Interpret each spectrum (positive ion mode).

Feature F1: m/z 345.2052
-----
ion at 173.095, 70 "C12H13O+"
ion at 175.112, 36 "C12H15O+"
ion at 187.111, 34 "C13H15O+"
ion at 193.104, 28
ion at 215.144, 29 "C15H19O+"
ion at 223.145, 32
ion at 227.144, 98 "C16H19O+"
ion at 228.144, 37
ion at 239.147, 39
ion at 267.175, 100 "C19H23O+"
ion at 269.153, 37 "C18H21O2+"
ion at 285.186, 36 "C19H25O2+"
ion at 286.197, 28
ion at 327.197, 59 "C21H27O3+"
-----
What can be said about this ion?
C21H29O4+; most likely C21H28O4 as [M+H]+. No structure assigned. RT 3.4 min.
Chance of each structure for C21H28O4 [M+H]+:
Anecortave, CC12CCC(=O)C=C1CCC1C2=CCC2(C)C1CCC2(O)C(=O)CO: 0.31
COC(=O)C1(O)CCC2C3CCC4=CC(=O)CCC4(C)C3=CCC21C: 0.11
CC(=O)OC1CC2(C)C(=O)CCC2C2C(C)CC3=CC(=O)CCC3C12: 0.03
other: 0.55

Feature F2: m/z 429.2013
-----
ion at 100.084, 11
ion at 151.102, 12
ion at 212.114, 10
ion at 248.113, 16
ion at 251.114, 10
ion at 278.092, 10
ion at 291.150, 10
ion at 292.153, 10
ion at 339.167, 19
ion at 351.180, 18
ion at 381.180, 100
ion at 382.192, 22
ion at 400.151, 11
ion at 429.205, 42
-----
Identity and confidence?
No formula scored well. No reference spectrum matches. RT 3.5 min.

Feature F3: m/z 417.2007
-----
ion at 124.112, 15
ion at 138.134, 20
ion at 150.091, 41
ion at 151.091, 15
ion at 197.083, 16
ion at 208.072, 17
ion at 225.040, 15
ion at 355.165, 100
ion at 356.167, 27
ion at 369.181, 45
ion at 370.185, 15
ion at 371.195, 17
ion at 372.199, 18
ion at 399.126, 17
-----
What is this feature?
Losses from the precursor: CH2O2 to 371.195. By mass alone: 124.112 C8H14N+. No formula scored well. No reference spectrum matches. RT 3.5 min.

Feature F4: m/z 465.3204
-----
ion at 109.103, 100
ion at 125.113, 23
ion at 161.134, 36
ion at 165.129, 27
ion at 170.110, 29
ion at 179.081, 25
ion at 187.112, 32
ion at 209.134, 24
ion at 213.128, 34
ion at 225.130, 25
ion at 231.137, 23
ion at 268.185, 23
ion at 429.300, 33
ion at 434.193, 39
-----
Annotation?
Tentative composition C27H45O6+. Much of the strong signal is not assigned to this ion. RT 3.6 min.

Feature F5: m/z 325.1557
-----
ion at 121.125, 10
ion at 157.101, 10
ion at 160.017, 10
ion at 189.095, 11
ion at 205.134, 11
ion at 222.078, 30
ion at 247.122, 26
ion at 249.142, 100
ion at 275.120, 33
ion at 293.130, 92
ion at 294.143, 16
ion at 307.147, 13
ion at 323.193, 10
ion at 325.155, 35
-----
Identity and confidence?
Losses from the precursor: CH4O to 293.130. By mass alone: 157.101 C12H13+. Tentative formulas, best first: C16H25N2O3S+, score 0.13. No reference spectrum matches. RT 3.6 min.

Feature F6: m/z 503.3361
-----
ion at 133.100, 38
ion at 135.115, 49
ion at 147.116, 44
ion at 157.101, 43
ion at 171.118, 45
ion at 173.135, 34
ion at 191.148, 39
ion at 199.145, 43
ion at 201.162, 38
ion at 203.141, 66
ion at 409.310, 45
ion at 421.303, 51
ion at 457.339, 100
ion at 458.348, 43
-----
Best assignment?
Tentative composition C30H47O6+. Much of the strong signal is not assigned to this ion. RT 3.8 min.

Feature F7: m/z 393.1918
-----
ion at 161.059, 89 "C10H9O2+"
ion at 173.083, 21
ion at 175.072, 21
ion at 193.087, 21 "C11H13O3+"
ion at 227.144, 31 "C16H19O+"
ion at 255.138, 95 "C17H19O2+"
ion at 256.134, 34
ion at 269.153, 48 "C18H21O2+"
ion at 270.156, 24
ion at 279.135, 33
ion at 297.145, 61 "C19H21O3+"
ion at 311.175, 24
ion at 315.158, 100 "C19H23O4+"
ion at 339.163, 19
-----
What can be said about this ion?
Tentative composition C21H29O7+. RT 3.8 min.

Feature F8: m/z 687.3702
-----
ion at 149.097, 15 "C10H13O+"
ion at 185.134, 20
ion at 225.107, 22
ion at 249.145, 20 "C13H22NaO3+"
ion at 257.121, 15 "C9H21O8+"
ion at 313.164, 22
ion at 339.195, 20
ion at 344.676, 18
ion at 424.239, 15
ion at 429.150, 17 "C21H26NaO8+"
ion at 525.314, 100 "C30H46NaO6+"
ion at 526.313, 39
ion at 539.987, 15
ion at 638.962, 17
-----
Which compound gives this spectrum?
Tentative composition C36H56NaO11+. RT 3.8 min.

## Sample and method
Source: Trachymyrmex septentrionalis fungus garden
Acquired on: maXis
Study design: Fungus gardens of the ant Trachymyrmex septentrionalis were extracted and profiled by LC-MS/MS for metabolomics. Samples are numbered fungus garden extracts with no explicit treatment groups, alongside methanol blanks and standard mixes.
Extract: DCM:MeOH 2:1
Method: C18 UHPLC, maXis Q-TOF ESI
Material: fungus garden
Dataset: 20180213 NSF FGA metadata MassIVE
